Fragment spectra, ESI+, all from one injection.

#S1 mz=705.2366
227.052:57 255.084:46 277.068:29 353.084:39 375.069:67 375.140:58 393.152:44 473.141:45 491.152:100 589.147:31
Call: C32H42NaO16+; most likely C32H42O16 as [M+Na]+. No structure assigned. Confidence 0.80. tR 15.5 min.
Peaks:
  m/z 227.052 C8H12NaO6+
  m/z 255.084 C10H16NaO6+
  m/z 277.068 C12H14NaO6+
  m/z 353.084 C14H18NaO9+
  m/z 375.069 C16H16NaO9+
  m/z 375.140 C18H24NaO7+
  m/z 393.152 C18H26NaO8+
  m/z 473.141 C22H26NaO10+
  m/z 491.152 C22H28NaO11+

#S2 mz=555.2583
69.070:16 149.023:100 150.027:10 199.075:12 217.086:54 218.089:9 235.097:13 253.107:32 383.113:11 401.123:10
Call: Best ion formula, uncertain: C31H39O9+. Another ion of the same compound would help confirm this. Confidence 0.65. tR 18.8 min.
Peaks:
  m/z 69.070 C5H9+
  m/z 149.023 C8H5O3+
  m/z 199.075 C13H11O2+
  m/z 217.086 C13H13O3+
  m/z 235.097 C13H15O4+
  m/z 253.107 C13H17O5+
  m/z 383.113 C21H19O7+ loss of C10H20O2
  m/z 401.123 C21H21O8+ loss of C10H18O

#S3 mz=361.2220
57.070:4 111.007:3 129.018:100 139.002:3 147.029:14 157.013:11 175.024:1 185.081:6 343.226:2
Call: [M+H]+ of C18H32O7, probably Tributyl citrate, CCCCOC(=O)CC(O)(CC(=O)OCCCC)C(=O)OCCCC. Likely class: Carboxylic acids and derivatives. Confidence 0.81. tR 19.1 min.
Ranked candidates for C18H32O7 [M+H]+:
  Tributyl citrate, CCCCOC(=O)CC(O)(CC(=O)OCCCC)C(=O)OCCCC: 0.81
  tris(2-methylpropyl) 2-hydroxypropane-1,2,3-tricarboxylate, CC(C)COC(=O)CC(O)(CC(=O)OCC(C)C)C(=O)OCC(C)C: 0.05
  other: 0.14
Peaks:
  m/z 129.018 C5H5O4+
  m/z 147.029 C5H7O5+
  m/z 157.013 C6H5O5+
  m/z 185.081 C9H13O4+ loss of C9H20O3

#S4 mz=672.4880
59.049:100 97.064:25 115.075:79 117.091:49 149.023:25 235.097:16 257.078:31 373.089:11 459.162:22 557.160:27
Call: C33H70NO12+; most likely C33H66O12 as [M+NH4]+. No structure assigned. Likely class: Organooxygen compounds. Confidence 0.89. tR 17.2 min.
Ranked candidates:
  CC(O)COC(C)COC(C)COC(C)COC(C)COC(C)COC(C)COC(C)COC(C)COC(C)COCC1CO1 as [M+NH4]+ (in silico): 0.15
  CC(O)COC(C)COC(C)COCCN(CCOCC(C)OCC(C)OCC(C)O)CCOC(C)COC(C)COC(C)CO as [M+H]+: 0.13
  other: 0.72
Peaks:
  m/z 59.049 C3H7O+
  m/z 97.064 C6H9O+
  m/z 115.075 C6H11O2+
  m/z 117.091 C6H13O2+
  m/z 149.023 C8H5O3+

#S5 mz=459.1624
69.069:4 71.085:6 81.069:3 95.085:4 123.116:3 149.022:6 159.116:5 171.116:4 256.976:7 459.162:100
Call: Best ion formula, uncertain: C22H28NaO9+. Confidence 0.84. tR 15.8 min.
Peaks:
  m/z 69.069 C5H9+
  m/z 71.085 C5H11+
  m/z 81.069 C6H9+
  m/z 95.085 C7H11+
  m/z 123.116 C9H15+
  m/z 149.022 C8H5O3+
  m/z 159.116 C12H15+
  m/z 459.162 C22H28NaO9+ (precursor)

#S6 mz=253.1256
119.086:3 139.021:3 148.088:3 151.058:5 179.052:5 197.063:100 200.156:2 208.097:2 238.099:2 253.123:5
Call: Precursor loses C4H8 to 197.063. Candidate ion formulas, none certain: C14H21O2S+ 0.83. If C14H21O2S+: peaks explained: 197.063 C10H13O2S+, 179.052 C10H11OS+, 151.058 C9H11S+. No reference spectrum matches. tR 15.1 min.

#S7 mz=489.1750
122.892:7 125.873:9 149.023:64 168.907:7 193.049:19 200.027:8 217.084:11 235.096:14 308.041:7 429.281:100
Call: The ion is C25H29O10+. This scan alone may not settle the call. tR 14.9 min.

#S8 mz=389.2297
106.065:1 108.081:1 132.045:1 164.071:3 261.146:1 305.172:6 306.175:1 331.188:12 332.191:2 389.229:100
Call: Best ion formula, uncertain: C21H34NaO5+. Confidence 0.68. tR 17.4 min.
Peaks:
  m/z 261.146 C14H22NaO3+ loss of C7H12O2
  m/z 305.172 C16H26NaO4+ loss of C5H8O
  m/z 331.188 C18H28NaO4+ loss of C3H6O
  m/z 389.229 C21H34NaO5+ (precursor)

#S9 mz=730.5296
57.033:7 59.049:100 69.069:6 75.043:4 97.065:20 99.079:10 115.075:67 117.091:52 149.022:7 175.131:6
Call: Best ion formula, uncertain: C36H76NO13+. Confidence 0.67. tR 18.0 min.
Ranked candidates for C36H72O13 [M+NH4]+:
  CC(O)COC(C)COC(C)COC(C)COC(C)COC(C)COC(C)COC(C)COC(C)COC(C)COC(C)COCC1CO1 (in silico): 0.12
  other: 0.88
Peaks:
  m/z 57.033 C3H5O+
  m/z 59.049 C3H7O+
  m/z 69.069 C5H9+
  m/z 97.065 C6H9O+
  m/z 99.079 C6H11O+
  m/z 115.075 C6H11O2+
  m/z 117.091 C6H13O2+
  m/z 149.022 C8H5O3+

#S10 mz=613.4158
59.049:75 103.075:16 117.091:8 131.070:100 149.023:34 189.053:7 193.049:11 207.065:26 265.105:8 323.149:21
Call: Best ion formula, uncertain: C30H61O12+. Another ion of the same compound would help confirm this. Confidence 0.73. tR 15.5 min.
Peaks:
  m/z 59.049 C3H7O+
  m/z 103.075 C5H11O2+
  m/z 117.091 C6H13O2+
  m/z 131.070 C6H11O3+
  m/z 149.023 C8H5O3+
  m/z 193.049 C10H9O4+
  m/z 207.065 C11H11O4+
  m/z 323.149 C17H23O6+

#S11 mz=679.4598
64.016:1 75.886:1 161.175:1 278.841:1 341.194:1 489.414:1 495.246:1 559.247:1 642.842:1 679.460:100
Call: The ion is C33H68NaO12+. Another ion of the same compound would help confirm this. tR 17.1 min.

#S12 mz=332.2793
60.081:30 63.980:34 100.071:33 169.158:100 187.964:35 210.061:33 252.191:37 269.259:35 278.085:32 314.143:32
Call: C18H38NO4+; most likely C18H37NO4 as [M+H]+. No structure assigned. tR 16.3 min.

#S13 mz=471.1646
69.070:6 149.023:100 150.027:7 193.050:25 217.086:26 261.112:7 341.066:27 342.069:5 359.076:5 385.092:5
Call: Best ion formula, uncertain: C25H27O9+. Another ion of the same compound would help confirm this. Confidence 0.74. tR 14.5 min.
Peaks:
  m/z 69.070 C5H9+
  m/z 149.023 C8H5O3+
  m/z 193.050 C10H9O4+
  m/z 217.086 C13H13O3+
  m/z 261.112 C15H17O4+
  m/z 341.066 C18H13O7+ loss of C7H14O2
  m/z 359.076 C18H15O8+ loss of C7H12O
  m/z 385.092 C20H17O8+ loss of C5H10O

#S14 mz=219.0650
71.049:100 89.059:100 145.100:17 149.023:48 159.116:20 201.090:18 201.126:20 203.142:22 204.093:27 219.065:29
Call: Best ion formula, uncertain: C12H11O4+. tR 17.1 min.

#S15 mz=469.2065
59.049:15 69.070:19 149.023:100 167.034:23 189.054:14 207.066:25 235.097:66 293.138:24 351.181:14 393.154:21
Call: C23H33O10+; most likely C23H32O10 as [M+H]+. No structure assigned. Confidence 0.75. tR 14.4 min.
Peaks:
  m/z 59.049 C3H7O+
  m/z 69.070 C5H9+
  m/z 149.023 C8H5O3+
  m/z 167.034 C8H7O4+
  m/z 189.054 C11H9O3+
  m/z 207.066 C11H11O4+
  m/z 235.097 C13H15O4+
  m/z 293.138 C16H21O5+ loss of C7H12O5
  m/z 393.154 C20H25O8+ loss of C3H8O2

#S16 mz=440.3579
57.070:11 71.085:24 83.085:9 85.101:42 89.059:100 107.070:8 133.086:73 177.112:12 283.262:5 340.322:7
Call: [M+NH4]+ of C22H46O7; a weak lead is CCCCCCCCCCOCCOCCOCCOCCOCCOCCO or something close to it. Likely class: Organooxygen compounds. Confidence 0.52. tR 17.9 min.
Ranked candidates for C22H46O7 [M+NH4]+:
  CCCCCCCCCCOCCOCCOCCOCCOCCOCCO: 0.47
  CC(C)CCCCCCCOCCOCCOCCOCCOCCOCCO: 0.06
  other: 0.47
Peaks:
  m/z 57.070 C4H9+
  m/z 71.085 C5H11+
  m/z 83.085 C6H11+
  m/z 85.101 C6H13+
  m/z 89.059 C4H9O2+
  m/z 107.070 C4H11O3+
  m/z 133.086 C6H13O3+
  m/z 177.112 C8H17O4+

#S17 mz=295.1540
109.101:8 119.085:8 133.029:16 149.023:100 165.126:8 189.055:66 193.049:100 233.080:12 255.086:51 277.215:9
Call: C16H23O5+; most likely C16H22O5 as [M+H]+. No structure assigned. Likely class: Benzene and substituted derivatives. Confidence 0.79. tR 14.4 min.
Peaks:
  m/z 109.101 C8H13+ loss of C8H10O5
  m/z 119.085 C9H11+ loss of C7H12O5
  m/z 133.029 C8H5O2+ loss of C8H18O3
  m/z 149.023 C8H5O3+ loss of C8H18O2
  m/z 165.126 C11H17O+ loss of C5H6O4
  m/z 193.049 C10H9O4+ loss of C6H14O
  m/z 233.080 C13H13O4+ loss of C3H10O

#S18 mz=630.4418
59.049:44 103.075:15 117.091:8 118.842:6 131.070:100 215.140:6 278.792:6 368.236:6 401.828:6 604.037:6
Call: Small ions: 131.070 C6H11O3+, 117.091 C6H13O2+, 103.075 C5H11O2+, 59.049 C3H7O+. No formula scored well. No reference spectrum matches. tR 15.7 min.

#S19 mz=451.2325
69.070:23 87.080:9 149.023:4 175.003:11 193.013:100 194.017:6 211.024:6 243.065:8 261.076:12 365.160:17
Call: Best ion formula, uncertain: C24H35O8+. Confidence 0.58. tR 14.3 min.
Peaks:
  m/z 69.070 C5H9+
  m/z 87.080 C5H11O+
  m/z 193.013 C9H5O5+
  m/z 211.024 C9H7O6+
  m/z 243.065 C14H11O4+
  m/z 261.076 C14H13O5+ loss of C10H22O3
  m/z 365.160 C19H25O7+ loss of C5H10O

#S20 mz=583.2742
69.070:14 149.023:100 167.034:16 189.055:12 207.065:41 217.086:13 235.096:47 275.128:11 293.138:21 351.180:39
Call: C29H43O12+; most likely C29H42O12 as [M+H]+. No structure assigned. Another ion of the same compound would help confirm this. Confidence 0.87. tR 16.4 min.
Peaks:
  m/z 69.070 C5H9+
  m/z 149.023 C8H5O3+
  m/z 167.034 C8H7O4+
  m/z 189.055 C11H9O3+
  m/z 207.065 C11H11O4+
  m/z 217.086 C13H13O3+
  m/z 235.096 C13H15O4+
  m/z 275.128 C16H19O4+
  m/z 293.138 C16H21O5+
  m/z 351.180 C19H27O6+

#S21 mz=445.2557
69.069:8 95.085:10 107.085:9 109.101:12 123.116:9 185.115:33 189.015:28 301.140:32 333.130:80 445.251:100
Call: Small ions: 109.101 C8H13+. No formula scored well. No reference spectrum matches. tR 18.9 min.

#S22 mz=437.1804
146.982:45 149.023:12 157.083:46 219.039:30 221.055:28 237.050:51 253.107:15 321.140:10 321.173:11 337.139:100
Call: Best ion formula, uncertain: C22H29O9+. This scan alone may not settle the call. Some main peaks are unassigned, so the spectrum may be mixed. tR 14.9 min.

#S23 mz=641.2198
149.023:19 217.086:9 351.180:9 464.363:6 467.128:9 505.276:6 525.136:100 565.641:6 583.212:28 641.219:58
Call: C31H38NaO13+; most likely C31H38O13 as [M+Na]+. No structure assigned. Confidence 0.78. tR 17.1 min.
Peaks:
  m/z 149.023 C8H5O3+
  m/z 217.086 C13H13O3+
  m/z 351.180 C19H27O6+
  m/z 525.136 C25H26NaO11+ loss of C6H12O2
  m/z 641.219 C31H38NaO13+ (precursor)

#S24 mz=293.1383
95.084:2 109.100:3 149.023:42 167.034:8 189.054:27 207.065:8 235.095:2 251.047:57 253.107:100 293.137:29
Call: Best ion formula, uncertain: C16H21O5+. Confidence 0.78. tR 15.9 min.
Peaks:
  m/z 149.023 C8H5O3+ loss of C8H16O2
  m/z 167.034 C8H7O4+ loss of C8H14O
  m/z 189.054 C11H9O3+ loss of C5H12O2
  m/z 207.065 C11H11O4+ loss of C5H10O
  m/z 253.107 C13H17O5+ loss of C3H4
  m/z 293.137 C16H21O5+ (precursor)

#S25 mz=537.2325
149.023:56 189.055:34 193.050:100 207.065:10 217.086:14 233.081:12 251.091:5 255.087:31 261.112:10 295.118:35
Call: Best ion formula, uncertain: C27H37O11+. Confidence 0.84. tR 14.4 min.
Peaks:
  m/z 149.023 C8H5O3+
  m/z 189.055 C11H9O3+
  m/z 193.050 C10H9O4+
  m/z 207.065 C11H11O4+
  m/z 217.086 C13H13O3+
  m/z 233.081 C13H13O4+
  m/z 251.091 C13H15O5+
  m/z 255.087 C12H15O6+
  m/z 261.112 C15H17O4+
  m/z 295.118 C15H19O6+

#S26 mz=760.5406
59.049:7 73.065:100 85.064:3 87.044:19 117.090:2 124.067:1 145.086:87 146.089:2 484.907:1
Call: Small ions: 145.086 C7H13O3+, 87.044 C4H7O2+, 73.065 C4H9O+, 59.049 C3H7O+. No formula scored well. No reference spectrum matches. tR 19.0 min.

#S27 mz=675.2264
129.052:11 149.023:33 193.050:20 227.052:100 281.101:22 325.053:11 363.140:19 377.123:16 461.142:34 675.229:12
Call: Best ion formula, uncertain: C31H40NaO15+. This scan alone may not settle the call. Confidence 0.60. tR 16.2 min.
Peaks:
  m/z 129.052 C4H10NaO3+
  m/z 149.023 C8H5O3+
  m/z 193.050 C10H9O4+
  m/z 227.052 C8H12NaO6+
  m/z 281.101 C14H17O6+
  m/z 325.053 C12H14NaO9+
  m/z 363.140 C17H24NaO7+
  m/z 377.123 C19H21O8+
  m/z 461.142 C21H26NaO10+
  m/z 675.229 C31H40NaO15+ (precursor)

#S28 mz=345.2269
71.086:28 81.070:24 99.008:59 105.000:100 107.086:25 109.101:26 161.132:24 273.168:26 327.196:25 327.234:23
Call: Best ion formula, uncertain: C18H33O6+. tR 18.3 min.

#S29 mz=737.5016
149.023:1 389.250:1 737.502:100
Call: [M+Na]+ of C36H74O13, probably PPG (12), CC(O)COC(C)COC(C)COC(C)COC(C)COC(C)COC(C)COC(C)COC(C)COC(C)COC(C)COC(C)CO. Likely class: Organooxygen compounds. Another ion of the same compound would help confirm this. Confidence 0.88. tR 17.5 min.
Peaks:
  m/z 149.023 C8H5O3+
  m/z 389.250 C18H38NaO7+
  m/z 737.502 C36H74NaO13+ (precursor)

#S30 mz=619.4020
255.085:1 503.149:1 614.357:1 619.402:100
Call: The ion is C30H60NaO11+. Another ion of the same compound would help confirm this. tR 16.0 min.

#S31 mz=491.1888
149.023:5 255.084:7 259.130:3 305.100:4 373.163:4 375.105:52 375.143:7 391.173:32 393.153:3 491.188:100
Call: Best ion formula, uncertain: C23H32NaO10+. Confidence 0.60. tR 14.4 min.
Peaks:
  m/z 149.023 C8H5O3+
  m/z 255.084 C10H16NaO6+
  m/z 259.130 C14H20NaO3+
  m/z 373.163 C19H26NaO6+ loss of C4H6O4
  m/z 375.105 C17H20NaO8+ loss of C6H12O2
  m/z 375.143 C20H23O7+ loss of C3H9NaO3
  m/z 391.173 C19H28NaO7+ loss of C4H4O3
  m/z 393.153 C20H25O8+ loss of C3H7NaO2
  m/z 491.188 C23H32NaO10+ (precursor)

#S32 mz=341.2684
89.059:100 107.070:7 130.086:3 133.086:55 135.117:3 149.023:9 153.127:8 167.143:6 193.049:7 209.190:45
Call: C20H37O4+; most likely C20H36O4 as [M+H]+. No structure assigned. Confidence 0.85. tR 16.4 min.
Peaks:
  m/z 107.070 C4H11O3+
  m/z 153.127 C10H17O+ loss of C10H20O3
  m/z 167.143 C11H19O+ loss of C9H18O3
  m/z 209.190 C14H25O+ loss of C6H12O3

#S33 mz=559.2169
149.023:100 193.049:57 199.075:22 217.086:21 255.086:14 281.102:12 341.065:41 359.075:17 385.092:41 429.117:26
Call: Candidate ion formulas, none certain: C29H35O11+ 0.87. If C29H35O11+: peaks explained: 429.117 C22H21O9+, 385.092 C20H17O8+, 359.075 C18H15O8+, 341.065 C18H13O7+, 281.102 C14H17O6+, 255.086 C12H15O6+, 217.086 C13H13O3+, 199.075 C13H11O2+, 193.049 C10H9O4+, 149.023 C8H5O3+. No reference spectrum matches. tR 14.7 min.

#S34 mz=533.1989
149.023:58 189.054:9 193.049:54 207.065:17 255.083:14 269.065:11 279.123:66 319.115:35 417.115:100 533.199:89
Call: Best ion formula, uncertain: C25H34NaO11+. Confidence 0.81. tR 14.3 min.
Peaks:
  m/z 149.023 C8H5O3+
  m/z 189.054 C11H9O3+
  m/z 193.049 C10H9O4+
  m/z 207.065 C11H11O4+
  m/z 255.083 C10H16NaO6+
  m/z 269.065 C12H13O7+
  m/z 279.123 C15H19O5+
  m/z 319.115 C15H20NaO6+
  m/z 417.115 C19H22NaO9+ loss of C6H12O2
  m/z 533.199 C25H34NaO11+ (precursor)

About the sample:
Source given for the study: environmental samples
Mass spectrometer: Q Exactive
Preparation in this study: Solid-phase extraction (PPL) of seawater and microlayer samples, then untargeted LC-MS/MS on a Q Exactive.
Sample: extract: solid-phase extraction (PPL); material: filter; setting: seaspray mesocosm
Study: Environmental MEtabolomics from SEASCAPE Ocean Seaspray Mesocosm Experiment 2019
